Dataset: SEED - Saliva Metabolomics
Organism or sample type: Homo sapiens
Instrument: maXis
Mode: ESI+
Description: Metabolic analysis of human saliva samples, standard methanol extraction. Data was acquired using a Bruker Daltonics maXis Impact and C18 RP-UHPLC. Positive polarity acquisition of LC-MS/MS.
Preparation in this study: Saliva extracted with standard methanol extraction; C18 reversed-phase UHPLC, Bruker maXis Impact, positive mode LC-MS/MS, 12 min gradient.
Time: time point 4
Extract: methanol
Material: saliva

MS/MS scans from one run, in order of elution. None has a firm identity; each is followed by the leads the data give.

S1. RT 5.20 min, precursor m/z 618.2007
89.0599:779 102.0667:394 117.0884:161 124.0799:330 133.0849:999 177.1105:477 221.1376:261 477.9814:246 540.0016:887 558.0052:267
Fragments with one fitting formula: 89.0599 C4H9O2+. Commonly read as 89.0599 (polyethylene glycol unit), though other structures fit.

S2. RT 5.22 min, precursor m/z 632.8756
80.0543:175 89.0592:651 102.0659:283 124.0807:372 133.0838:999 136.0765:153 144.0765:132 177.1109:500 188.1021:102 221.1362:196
Fragments with one fitting formula: 89.0592 C4H9O2+. Commonly read as 89.0592 (polyethylene glycol unit), though other structures fit.

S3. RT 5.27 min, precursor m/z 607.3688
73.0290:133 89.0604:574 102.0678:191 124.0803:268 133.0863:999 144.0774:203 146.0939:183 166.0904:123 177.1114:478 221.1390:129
Fragments with one fitting formula: 89.0604 C4H9O2+, 73.0290 C3H5O2+. Commonly read as 89.0604 (polyethylene glycol unit), though other structures fit.

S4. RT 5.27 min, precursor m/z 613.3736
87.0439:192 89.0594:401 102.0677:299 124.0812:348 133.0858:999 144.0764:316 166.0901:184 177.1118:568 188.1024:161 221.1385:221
Fragments with one fitting formula: 89.0594 C4H9O2+, 87.0439 C4H7O2+. Commonly read as 89.0594 (polyethylene glycol unit), though other structures fit.

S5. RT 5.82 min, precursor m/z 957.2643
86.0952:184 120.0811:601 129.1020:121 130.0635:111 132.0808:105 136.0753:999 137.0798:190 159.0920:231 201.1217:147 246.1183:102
Fragments with one fitting formula: 132.0808 C9H10N+, 120.0811 C8H10N+. Commonly read as 120.0811 (phenylalanine immonium), though other structures fit.

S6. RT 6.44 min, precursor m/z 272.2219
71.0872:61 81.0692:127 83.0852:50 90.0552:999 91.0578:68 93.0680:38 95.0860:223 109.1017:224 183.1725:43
Fragments: 109.1017 C8H13+, 95.0860 C7H11+, 90.0552 C3H8NO2+, 81.0692 C6H9+. [M+H]+ of C15H29NO3; probably 2-(dodecanoylamino)propanoic acid, CCCCCCCCCCCC(=O)NC(C)C(=O)O or a near isomer. Class: Carboxylic acids and derivatives.
Possible structures for C15H29NO3 [M+H]+ (probability): 2-(dodecanoylamino)propanoic acid, CCCCCCCCCCCC(=O)NC(C)C(=O)O (0.41); N-Dodecanoyl-N-methylglycine, CCCCCCCCCCCC(=O)N(C)CC(=O)O (0.17); not listed (0.42)

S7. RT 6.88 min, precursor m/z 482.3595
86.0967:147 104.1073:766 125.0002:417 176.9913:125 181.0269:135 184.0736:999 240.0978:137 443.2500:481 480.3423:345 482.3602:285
Fragments: 184.0736 C5H15NO4P+, 104.1073 C5H14NO+. Likely the lipid LPC O-16:0 (C24H52NO6P, [M+H]+).

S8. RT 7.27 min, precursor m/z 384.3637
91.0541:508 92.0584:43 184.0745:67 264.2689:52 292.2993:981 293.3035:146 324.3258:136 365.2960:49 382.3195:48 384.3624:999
Ion C27H46N+, likely [M]+ of C27H46N; structure open. Class: Benzene and substituted derivatives.
Possible structures for C27H46N [M]+ (probability): CCCCCC=CCC=CCCCCCCCC[N+](C)(C)Cc1ccccc1 (in silico) (0.20); not listed (0.80)

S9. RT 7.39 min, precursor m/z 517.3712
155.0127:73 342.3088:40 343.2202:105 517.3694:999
Ion formula probably C26H54NaO8+. This ion alone may not settle the call.

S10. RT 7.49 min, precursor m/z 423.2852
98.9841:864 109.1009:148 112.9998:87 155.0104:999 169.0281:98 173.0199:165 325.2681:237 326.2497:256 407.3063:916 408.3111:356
Tentatively the lipid LPA O-18:1 (C21H43O6P, [M+H]+). A better scan would help confirm this.

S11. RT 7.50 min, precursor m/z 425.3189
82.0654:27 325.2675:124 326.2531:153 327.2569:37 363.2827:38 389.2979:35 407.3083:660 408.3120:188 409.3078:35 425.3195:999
Mass differences fit H2O to 407.3083. Tentative formulas, best first: C27H41N2O2+ (score 0.36, explains 59%); C24H45N2O2S+ (score 0.11, explains 65%).

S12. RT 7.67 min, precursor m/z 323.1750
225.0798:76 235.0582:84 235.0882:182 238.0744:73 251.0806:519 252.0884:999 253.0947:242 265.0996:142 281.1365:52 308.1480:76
Fragment formulas: 265.0996 C16H13N2O2+, 251.0806 C15H11N2O2+, 235.0882 C15H11N2O+. [M+H]+ of C20H22N2O2; a weak lead is 1-(methylamino)-4-(pentylamino)anthracene-9,10-dione, CCCCCNc1ccc(NC)c2c1C(=O)c1ccccc1C2=O or something close to it.
Possible structures for C20H22N2O2 [M+H]+ (probability): 1-(methylamino)-4-(pentylamino)anthracene-9,10-dione, CCCCCNc1ccc(NC)c2c1C(=O)c1ccccc1C2=O (0.13); not listed (0.87)

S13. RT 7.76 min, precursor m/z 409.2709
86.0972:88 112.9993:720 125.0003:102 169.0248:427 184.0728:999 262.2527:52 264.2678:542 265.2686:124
Fragments with one fitting formula: 86.0972 C5H12N+. Tentative formulas, best first: C22H37N2O5+ (score 0.12, explains 85%).

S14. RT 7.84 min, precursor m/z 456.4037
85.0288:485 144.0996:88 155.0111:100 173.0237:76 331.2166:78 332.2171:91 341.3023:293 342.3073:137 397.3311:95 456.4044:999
Mass differences fit C3H9N to 397.3311. Ion formula probably C27H54NO4+. The call may need more than this one scan.

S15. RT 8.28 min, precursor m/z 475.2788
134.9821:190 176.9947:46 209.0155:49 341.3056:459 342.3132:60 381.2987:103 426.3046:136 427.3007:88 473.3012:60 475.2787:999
Fragment formulas: 341.3056 C21H41O3+, 134.9821 CH5NaO4P+. [M+Na]+ of C22H45O7P; a weak lead is CCCCCCCCCCCCCCCCCC(=O)OCC(O)COP(=O)(O)OC or something close to it. Class: Glycerophospholipids.
Possible structures for C22H45O7P [M+Na]+ (probability): CCCCCCCCCCCCCCCCCC(=O)OCC(O)COP(=O)(O)OC (0.56); CCCCCCCCCCCCCCCCCC(=O)OC(CO)COP(=O)(O)OC (in silico) (0.04); not listed (0.40)

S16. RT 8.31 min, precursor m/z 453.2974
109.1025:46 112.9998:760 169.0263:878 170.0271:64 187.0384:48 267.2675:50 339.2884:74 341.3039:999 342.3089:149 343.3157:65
Peaks explained: 341.3039 C21H41O3+, 169.0263 C4H10O5P+. [M+H]+ of C22H45O7P; a weak lead is CCCCCCCCCCCCCCCCCC(=O)OCC(O)COP(=O)(O)OC or something close to it. Class: Glycerophospholipids.
Possible structures for C22H45O7P [M+H]+ (probability): CCCCCCCCCCCCCCCCCC(=O)OCC(O)COP(=O)(O)OC (0.67); CCCCCCCCCCCCCCCCCC(=O)OC(CO)COP(=O)(O)OC (in silico) (0.03); not listed (0.30)

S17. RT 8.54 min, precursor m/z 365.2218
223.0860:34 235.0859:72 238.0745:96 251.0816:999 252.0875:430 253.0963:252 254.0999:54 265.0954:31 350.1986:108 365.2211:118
Fragment formulas: 253.0963 C15H13N2O2+, 251.0816 C15H11N2O2+. [M+H]+ of C23H28N2O2; a weak lead is 1-(methylamino)-4-(octylamino)anthracene-9,10-dione, CCCCCCCCNc1ccc(NC)c2c1C(=O)c1ccccc1C2=O or something close to it. Class: Anthracenes.
Possible structures for C23H28N2O2 [M+H]+ (probability): 1-(methylamino)-4-(octylamino)anthracene-9,10-dione, CCCCCCCCNc1ccc(NC)c2c1C(=O)c1ccccc1C2=O (0.35); 1-(2-ethylhexylamino)-4-(methylamino)anthracene-9,10-dione, CCCCC(CC)CNc1ccc(NC)c2c1C(=O)c1ccccc1C2=O (0.20); not listed (0.45)

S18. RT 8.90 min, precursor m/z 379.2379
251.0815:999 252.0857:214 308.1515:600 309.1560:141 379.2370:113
[M+H]+ of C24H30N2O2; best candidate, uncertain: 1,4-bis(pentylamino)anthracene-9,10-dione, CCCCCNc1ccc(NCCCCC)c2c1C(=O)c1ccccc1C2=O. Class: Anthracenes.
Possible structures for C24H30N2O2 [M+H]+ (probability): 1,4-bis(pentylamino)anthracene-9,10-dione, CCCCCNc1ccc(NCCCCC)c2c1C(=O)c1ccccc1C2=O (0.51); 1,4-bis(3-methylbutylamino)anthracene-9,10-dione, CC(C)CCNc1ccc(NCCC(C)C)c2c1C(=O)c1ccccc1C2=O (0.10); not listed (0.39)

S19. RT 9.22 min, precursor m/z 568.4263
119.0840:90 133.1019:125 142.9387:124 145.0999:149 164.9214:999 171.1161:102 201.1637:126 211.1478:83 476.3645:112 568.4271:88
Fragments with one fitting formula: 133.1019 C10H13+.

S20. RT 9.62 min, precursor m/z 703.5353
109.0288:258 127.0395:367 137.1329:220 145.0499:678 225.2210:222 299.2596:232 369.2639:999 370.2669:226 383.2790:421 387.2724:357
Assigned ions: 383.2790 C22H39O5+, 369.2639 C21H37O5+, 145.0499 C6H9O4+. Ion C39H75O10+, likely [M+H]+ of C39H74O10; structure open.

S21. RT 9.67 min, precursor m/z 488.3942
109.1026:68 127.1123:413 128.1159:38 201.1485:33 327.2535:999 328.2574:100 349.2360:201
Main product ions: 327.2535 C19H35O4+, 127.1123 C8H15O+, 109.1026 C8H13+. Ion formula probably C27H54NO6+.

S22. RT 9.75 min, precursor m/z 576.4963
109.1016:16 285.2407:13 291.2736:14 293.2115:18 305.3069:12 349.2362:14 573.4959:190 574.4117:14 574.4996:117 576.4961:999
Fragments with one fitting formula: 109.1016 C8H13+.

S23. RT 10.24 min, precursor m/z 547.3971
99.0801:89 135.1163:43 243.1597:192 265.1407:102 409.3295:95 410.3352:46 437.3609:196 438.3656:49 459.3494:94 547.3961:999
Fragments: 459.3494 C29H47O4+, 265.1407 C13H22NaO4+, 243.1597 C13H23O4+. Ion formula probably C31H56NaO6+.

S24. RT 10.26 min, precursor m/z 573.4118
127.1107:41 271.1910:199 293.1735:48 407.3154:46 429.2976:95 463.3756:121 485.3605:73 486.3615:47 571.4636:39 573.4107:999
Fragment formulas: 429.2976 C25H42NaO4+, 271.1910 C15H27O4+. Ion formula probably C33H58NaO6+.

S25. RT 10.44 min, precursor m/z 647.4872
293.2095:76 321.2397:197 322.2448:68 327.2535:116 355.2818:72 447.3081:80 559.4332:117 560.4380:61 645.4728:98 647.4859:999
Unknown.

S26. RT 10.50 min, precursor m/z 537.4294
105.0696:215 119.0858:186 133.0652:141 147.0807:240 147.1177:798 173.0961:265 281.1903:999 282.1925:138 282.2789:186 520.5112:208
Fragments with one fitting formula: 147.1177 C11H15+, 119.0858 C9H11+, 105.0696 C8H9+.

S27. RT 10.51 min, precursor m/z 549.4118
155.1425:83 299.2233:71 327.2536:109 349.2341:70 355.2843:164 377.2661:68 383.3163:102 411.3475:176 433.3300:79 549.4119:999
Peaks explained: 433.3300 C25H46NaO4+, 349.2341 C19H34NaO4+, 299.2233 C17H31O4+, 155.1425 C10H19O+. Ion formula probably C31H58NaO6+.

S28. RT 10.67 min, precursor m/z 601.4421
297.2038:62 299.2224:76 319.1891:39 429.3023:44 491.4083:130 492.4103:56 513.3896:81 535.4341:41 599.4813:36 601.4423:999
Fragment formulas: 513.3896 C31H54NaO4+, 299.2224 C17H31O4+, 297.2038 C15H30NaO4+. Ion formula probably C35H62NaO6+.

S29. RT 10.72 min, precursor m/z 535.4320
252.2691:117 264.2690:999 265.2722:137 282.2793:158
Tentative formulas, best first: C28H59N2O7+ (score 0.19, explains 72%).

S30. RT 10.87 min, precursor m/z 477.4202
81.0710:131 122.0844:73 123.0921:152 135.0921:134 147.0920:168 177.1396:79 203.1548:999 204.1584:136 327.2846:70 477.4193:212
Fragments with one fitting formula: 123.0921 C7H11N2+, 81.0710 C6H9+. Tentative formulas, best first: C33H53N2+ (score 0.49, explains 68%).
